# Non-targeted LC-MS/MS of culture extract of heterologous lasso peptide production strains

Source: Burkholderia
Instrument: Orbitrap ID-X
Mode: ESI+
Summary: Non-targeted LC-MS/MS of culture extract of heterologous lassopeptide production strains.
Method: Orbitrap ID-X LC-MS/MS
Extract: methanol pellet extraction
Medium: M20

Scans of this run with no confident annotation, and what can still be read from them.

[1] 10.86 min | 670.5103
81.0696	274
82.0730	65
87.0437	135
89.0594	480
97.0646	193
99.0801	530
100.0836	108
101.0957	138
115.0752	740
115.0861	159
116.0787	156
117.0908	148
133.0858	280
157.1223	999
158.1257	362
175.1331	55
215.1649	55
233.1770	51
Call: Likely formula C34H68O11 ([M+NH4]+, ion C34H72NO11+). A better scan would help confirm this.
Assigned peaks: 215.1649 C12H23O3+; 175.1331 C9H19O3+; 157.1223 C9H17O2+; 133.0858 C6H13O3+; 117.0908 C6H13O2+; 115.0752 C6H11O2+; 101.0957 C6H13O+; 99.0801 C6H11O+; 97.0646 C6H9O+; 89.0594 C4H9O2+; 87.0437 C4H7O2+; 81.0696 C6H9+

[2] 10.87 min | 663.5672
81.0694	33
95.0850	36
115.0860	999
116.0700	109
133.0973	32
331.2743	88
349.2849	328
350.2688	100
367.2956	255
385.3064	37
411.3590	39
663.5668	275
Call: [M+H]+ of C40H74N2O5; a weak lead is CCCCCCC=CC(CCCCCCC(=O)NC(CCCN)C(=O)O)OC(=O)CCCCCCCC=CCCCCCCCCC or something close to it.
Ranked candidates for C40H74N2O5 [M+H]+: CCCCCCC=CC(CCCCCCC(=O)NC(CCCN)C(=O)O)OC(=O)CCCCCCCC=CCCCCCCCCC: 41%; CCCC=CCC=CCCCCCCCC(=O)OC(CCCCCCCCCC)CCCCCCCC(=O)NC(CCCN)C(=O)O: 3%; CCCCCCC=CCC=CCCCCCCCCCC(=O)OC(CCCCCC)CCCCCCC(=O)NC(CCCN)C(=O)O: 3%; none of these: 53%
Assigned peaks: 663.5668 C40H75N2O5+ (precursor); 367.2956 C21H39N2O3+; 350.2688 C21H36NO3+; 349.2849 C21H37N2O2+; 331.2743 C21H35N2O+; 116.0700 C5H10NO2+; 115.0860 C5H11N2O+

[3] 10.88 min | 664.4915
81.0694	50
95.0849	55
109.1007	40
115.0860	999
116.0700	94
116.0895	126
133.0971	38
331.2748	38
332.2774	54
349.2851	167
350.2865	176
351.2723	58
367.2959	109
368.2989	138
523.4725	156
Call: Best ion formula, uncertain: C37H66N3O7+.
Assigned peaks: 523.4725 C33H63O4+; 367.2959 C21H39N2O3+; 349.2851 C21H37N2O2+; 116.0700 C5H10NO2+; 115.0860 C5H11N2O+; 95.0849 C7H11+; 81.0694 C6H9+

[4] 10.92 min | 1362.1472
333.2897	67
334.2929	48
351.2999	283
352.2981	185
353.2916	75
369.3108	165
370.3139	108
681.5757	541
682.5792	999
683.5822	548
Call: Best ion formula, uncertain: C80H153N4O12+. This ion alone may not settle the call. Some main peaks are unassigned, so the spectrum may be mixed.

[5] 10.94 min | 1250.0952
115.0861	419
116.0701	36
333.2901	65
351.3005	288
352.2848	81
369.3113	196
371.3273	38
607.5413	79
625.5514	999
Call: Ion formula C74H145N4O10+; adduct and structure open. This ion alone may not settle the call. Some main peaks are unassigned, so the spectrum may be mixed.

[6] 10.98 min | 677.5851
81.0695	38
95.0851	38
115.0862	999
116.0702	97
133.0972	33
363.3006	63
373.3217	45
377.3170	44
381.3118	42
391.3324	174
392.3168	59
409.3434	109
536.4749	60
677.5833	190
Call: Likely formula C41H76N2O5 ([M+H]+, ion C41H77N2O5+).
Ranked candidates for C41H76N2O5 [M+H]+: CCCCCCCCC=CCCCCCCCC(=O)OC(C=CCCCCCCCC)CCCCCCC(=O)NC(CCCN)C(=O)O: 6%; CCCCCCCCC=CCCCCCCCC(=O)OC(CCCCCC=CCCCCCCCC)CC(=O)NC(CCCN)C(=O)O (in silico): 5%; none of these: 89%
Assigned peaks: 677.5833 C41H77N2O5+ (precursor); 409.3434 C24H45N2O3+; 392.3168 C24H42NO3+; 391.3324 C24H43N2O2+; 381.3118 C22H41N2O3+; 377.3170 C23H41N2O2+; 373.3217 C24H41N2O+; 363.3006 C22H39N2O2+; 116.0702 C5H10NO2+; 115.0862 C5H11N2O+

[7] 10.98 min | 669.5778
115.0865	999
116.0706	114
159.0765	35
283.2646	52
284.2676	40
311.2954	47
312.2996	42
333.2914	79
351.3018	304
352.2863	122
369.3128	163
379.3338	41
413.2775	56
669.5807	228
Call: Best ion formula, uncertain: C39H77N2O6+. This ion alone may not settle the call.
Assigned peaks: 669.5807 C39H77N2O6+ (precursor); 369.3128 C21H41N2O3+; 352.2863 C24H36N2+•; 351.3018 C21H39N2O2+; 333.2914 C21H37N2O+; 311.2954 C20H39O2+; 116.0706 C5H10NO2+; 115.0865 C5H11N2O+

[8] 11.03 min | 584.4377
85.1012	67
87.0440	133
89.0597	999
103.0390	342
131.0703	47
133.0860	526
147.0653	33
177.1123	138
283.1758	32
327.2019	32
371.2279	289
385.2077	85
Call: [M+NH4]+ of C29H58O10; a weak lead is CCCCCCCCCCCCCOCCOCCOCCOCCOCCOCCOCCOCC(=O)O or something close to it. Class: Carboxylic acids and derivatives.
Ranked candidates for C29H58O10 [M+NH4]+: CCCCCCCCCCCCCOCCOCCOCCOCCOCCOCCOCCOCC(=O)O: 41%; none of these: 59%
Assigned peaks: 385.2077 C16H33O10+; 371.2279 C16H35O9+; 177.1123 C8H17O4+; 133.0860 C6H13O3+; 131.0703 C6H11O3+; 103.0390 C4H7O3+; 89.0597 C4H9O2+; 87.0440 C4H7O2+; 85.1012 C6H13+

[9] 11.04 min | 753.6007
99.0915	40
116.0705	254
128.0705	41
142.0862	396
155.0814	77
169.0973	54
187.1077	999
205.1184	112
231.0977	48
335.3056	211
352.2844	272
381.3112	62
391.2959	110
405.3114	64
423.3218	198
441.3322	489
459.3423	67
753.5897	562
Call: Formula candidates: C43H81N2O8+ 0.62. If C43H81N2O8+: assigned ions: 459.3423 C24H47N2O6+, 441.3322 C24H45N2O5+, 423.3218 C24H43N2O4+, 405.3114 C24H41N2O3+, 391.2959 C23H39N2O3+, 381.3112 C22H41N2O3+, 352.2844 C21H38NO3+, 335.3056 C21H39N2O+, 231.0977 C9H15N2O5+, 205.1184 C8H17N2O4+, 187.1077 C8H15N2O3+, 169.0973 C8H13N2O2+, 155.0814 C7H11N2O2+, 142.0862 C7H12NO2+, 128.0705 C6H10NO2+, 116.0705 C5H10NO2+. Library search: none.

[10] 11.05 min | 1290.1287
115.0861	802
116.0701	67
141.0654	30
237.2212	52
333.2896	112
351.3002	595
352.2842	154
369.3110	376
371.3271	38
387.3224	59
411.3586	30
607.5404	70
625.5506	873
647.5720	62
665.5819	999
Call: By mass alone: 116.0701 C5H10NO2+, 115.0861 C5H11N2O+. Formula: undetermined. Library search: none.

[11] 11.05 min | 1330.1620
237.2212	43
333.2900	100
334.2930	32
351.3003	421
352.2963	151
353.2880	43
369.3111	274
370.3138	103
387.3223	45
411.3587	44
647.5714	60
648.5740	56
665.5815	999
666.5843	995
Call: Ion formula C80H153N4O10+; adduct and structure open. This ion alone may not settle the call. Some main peaks are unassigned, so the spectrum may be mixed.

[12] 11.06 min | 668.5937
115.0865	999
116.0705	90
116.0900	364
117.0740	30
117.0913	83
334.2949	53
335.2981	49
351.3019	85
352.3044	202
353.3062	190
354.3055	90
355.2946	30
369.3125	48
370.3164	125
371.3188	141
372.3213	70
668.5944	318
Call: By mass alone: 116.0705 C5H10NO2+, 115.0865 C5H11N2O+. Formula: undetermined. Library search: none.

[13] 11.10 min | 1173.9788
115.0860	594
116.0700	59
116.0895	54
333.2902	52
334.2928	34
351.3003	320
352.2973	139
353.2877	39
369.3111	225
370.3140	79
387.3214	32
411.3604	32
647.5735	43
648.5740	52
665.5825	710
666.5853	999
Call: By mass alone: 116.0700 C5H10NO2+, 115.0860 C5H11N2O+. Formula: undetermined. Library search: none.

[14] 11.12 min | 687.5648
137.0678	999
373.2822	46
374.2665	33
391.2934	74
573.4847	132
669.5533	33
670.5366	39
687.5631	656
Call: Likely formula C40H76N2O5 ([M+Na]+, ion C40H76N2NaO5+). Class: Carboxylic acids and derivatives.
Ranked candidates for C40H76N2O5 [M+Na]+: CCCCCCCCCC=CCCCCCCCC(=O)OC(CCCCCCCC)CCCCCCC(=O)NC(CCCN)C(=O)O: 30%; CCCCCCCCCCCCCC(CC(=O)NC(CCCN)C(=O)O)OC(=O)CCCCCCCCCC1CC1CCCCCC: 24%; CCCC=CCCCCCCCC(=O)OC(CCCCCCCCCCCCC)CCCCCCCC(=O)NC(CCCN)C(=O)O: 3%; none of these: 43%
Assigned peaks: 687.5631 C40H76N2NaO5+ (precursor); 573.4847 C35H66NaO4+; 391.2934 C21H40N2NaO3+; 373.2822 C21H38N2NaO2+; 137.0678 C5H10N2NaO+

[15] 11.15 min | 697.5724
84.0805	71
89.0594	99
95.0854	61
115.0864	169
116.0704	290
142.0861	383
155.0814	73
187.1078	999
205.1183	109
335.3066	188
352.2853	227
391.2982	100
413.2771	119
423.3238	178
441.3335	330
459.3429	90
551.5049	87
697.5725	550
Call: By mass alone: 155.0814 C7H11N2O2+, 142.0861 C7H12NO2+, 116.0704 C5H10NO2+, 115.0864 C5H11N2O+, 95.0854 C7H11+, 89.0594 C4H9O2+, 84.0805 C5H10N+. Formula: undetermined. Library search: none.

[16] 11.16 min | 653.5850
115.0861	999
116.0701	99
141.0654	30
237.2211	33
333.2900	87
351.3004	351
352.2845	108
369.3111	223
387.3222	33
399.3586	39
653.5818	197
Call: Likely formula C39H76N2O5 ([M+H]+, ion C39H77N2O5+).
Ranked candidates for C39H76N2O5 [M+H]+: CCCCCCCCCCCCCCCC(=O)OC(CCCCCCCCCCCCCCC)CC(=O)NC(CCCN)C(=O)O: 30%; none of these: 70%
Assigned peaks: 653.5818 C39H77N2O5+ (precursor); 369.3111 C21H41N2O3+; 352.2845 C21H38NO3+; 351.3004 C21H39N2O2+; 333.2900 C21H37N2O+; 116.0701 C5H10NO2+; 115.0861 C5H11N2O+

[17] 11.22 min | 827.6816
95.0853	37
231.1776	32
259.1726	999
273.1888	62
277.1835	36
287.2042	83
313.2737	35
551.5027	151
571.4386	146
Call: Best ion formula, uncertain: C49H95O7S+. This ion alone may not settle the call.
Assigned peaks: 571.4386 C33H63O5S+; 551.5027 C35H67O4+; 287.2042 C16H31O2S+; 273.1888 C15H29O2S+; 259.1726 C14H27O2S+

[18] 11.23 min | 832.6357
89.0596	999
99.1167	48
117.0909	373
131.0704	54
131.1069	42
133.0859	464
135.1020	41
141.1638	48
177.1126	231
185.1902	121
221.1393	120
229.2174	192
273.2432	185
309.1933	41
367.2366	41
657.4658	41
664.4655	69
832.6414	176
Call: Best ion formula, uncertain: C42H90NO14+.
Ranked candidates for C42H86O14 [M+NH4]+: CCCCCCCCCCCCCCCCOCCOCCOCCOCCOCCOCCOCCOCCOCCOCCOCCOCCOCCO: 19%; none of these: 81%
Assigned peaks: 832.6414 C42H90NO14+ (precursor); 273.2432 C16H33O3+; 221.1393 C10H21O5+; 185.1902 C12H25O+; 177.1126 C8H17O4+; 141.1638 C10H21+; 135.1020 C6H15O3+; 133.0859 C6H13O3+; 131.1069 C7H15O2+; 131.0704 C6H11O3+; 117.0909 C6H13O2+; 99.1167 C7H15+; 89.0596 C4H9O2+

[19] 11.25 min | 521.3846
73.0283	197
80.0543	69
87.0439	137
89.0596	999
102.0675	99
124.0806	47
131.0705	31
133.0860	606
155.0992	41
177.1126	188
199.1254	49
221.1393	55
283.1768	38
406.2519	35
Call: By mass alone: 133.0860 C6H13O3+, 89.0596 C4H9O2+, 87.0439 C4H7O2+, 73.0283 C3H5O2+. Often a marker: 133.0860 (polyethylene glycol unit), 89.0596 (polyethylene glycol unit); isomers are possible. Formula: undetermined. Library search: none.

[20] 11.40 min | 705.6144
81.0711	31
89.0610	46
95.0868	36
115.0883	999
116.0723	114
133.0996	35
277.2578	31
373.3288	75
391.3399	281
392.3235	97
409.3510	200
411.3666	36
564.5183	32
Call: Best ion formula, uncertain: C43H81N2O5+. Some main peaks are unassigned, so the spectrum may be mixed.

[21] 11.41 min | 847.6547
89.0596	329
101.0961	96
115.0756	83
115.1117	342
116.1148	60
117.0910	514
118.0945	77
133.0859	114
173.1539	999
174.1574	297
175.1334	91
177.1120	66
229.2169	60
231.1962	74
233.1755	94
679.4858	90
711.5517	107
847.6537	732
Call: Likely formula C43H88O14 ([M+NH4]+, ion C43H92NO14+). Class: Organooxygen compounds. What was isolated is the M+1 isotope of that ion.

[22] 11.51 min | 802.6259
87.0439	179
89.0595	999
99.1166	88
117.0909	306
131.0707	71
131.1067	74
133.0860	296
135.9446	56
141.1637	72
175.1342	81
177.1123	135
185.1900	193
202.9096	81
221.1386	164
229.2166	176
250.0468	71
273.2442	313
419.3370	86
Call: Best ion formula, uncertain: C41H88NO13+.
Assigned peaks: 419.3370 C23H47O6+; 273.2442 C19H31N+•; 229.2166 C14H29O2+; 221.1386 C10H21O5+; 185.1900 C12H25O+; 177.1123 C8H17O4+; 141.1637 C10H21+; 133.0860 C6H13O3+; 131.1067 C7H15O2+; 131.0707 C6H11O3+; 117.0909 C6H13O2+; 99.1166 C7H15+; 89.0595 C4H9O2+; 87.0439 C4H7O2+

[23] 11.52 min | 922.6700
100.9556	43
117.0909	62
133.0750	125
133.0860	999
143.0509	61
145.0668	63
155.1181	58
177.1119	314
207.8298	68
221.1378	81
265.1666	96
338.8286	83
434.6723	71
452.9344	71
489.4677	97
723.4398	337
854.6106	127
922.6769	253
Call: Best ion formula, uncertain: C45H96NO17+.
Ranked candidates for C45H92O17 [M+NH4]+: CCCCCCCCCCCCCOCCOCCOCCOCCOCCOCCOCCOCCOCCOCCOCCOCCOCCOCCOCCOCCO: 31%; none of these: 69%
Assigned peaks: 922.6769 C45H96NO17+ (precursor); 723.4398 C32H67O17+; 489.4677 C33H61O2+; 221.1378 C10H21O5+; 177.1119 C8H17O4+; 133.0860 C6H13O3+; 117.0909 C6H13O2+

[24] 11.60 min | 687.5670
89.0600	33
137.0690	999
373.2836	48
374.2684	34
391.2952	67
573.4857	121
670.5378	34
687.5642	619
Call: Likely formula C40H76N2O5 ([M+Na]+, ion C40H76N2NaO5+). Class: Carboxylic acids and derivatives.
Ranked candidates for C40H76N2O5 [M+Na]+: CCCCCCCCCC=CCCCCCCCC(=O)OC(CCCCCCCC)CCCCCCC(=O)NC(CCCN)C(=O)O: 30%; CCCCCCCCCCCCCC(CC(=O)NC(CCCN)C(=O)O)OC(=O)CCCCCCCCCC1CC1CCCCCC: 24%; CCCC=CCCCCCCCC(=O)OC(CCCCCCCCCCCCC)CCCCCCCC(=O)NC(CCCN)C(=O)O: 3%; none of these: 43%
Assigned peaks: 687.5642 C40H76N2NaO5+ (precursor); 391.2952 C23H39N2O3+; 137.0690 C5H10N2NaO+

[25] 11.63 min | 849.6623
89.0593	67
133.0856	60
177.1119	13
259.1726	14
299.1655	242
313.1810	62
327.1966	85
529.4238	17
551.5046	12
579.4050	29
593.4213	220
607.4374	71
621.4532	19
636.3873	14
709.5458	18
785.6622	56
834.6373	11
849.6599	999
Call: Likely formula C49H94O7S ([M+Na]+, ion C49H94NaO7S+).
Ranked candidates for C49H94O7S [M+Na]+: CCCCCCCCCCCCCCCC(=O)OCC(COC(=O)CCCCCCCCCCCCS(C)=O)OC(=O)CCCCCCCCCCCCCCC (in silico): 16%; none of these: 84%
Assigned peaks: 849.6599 C49H94NaO7S+ (precursor); 785.6622 C48H90NaO6+ (CH4OS lost); 709.5458 C42H77O6S+; 621.4532 C35H66NaO5S+; 607.4374 C34H64NaO5S+; 593.4213 C33H62NaO5S+; 579.4050 C32H60NaO5S+; 551.5046 C35H67O4+; 529.4238 C32H58NaO4+; 259.1726 C14H27O2S+
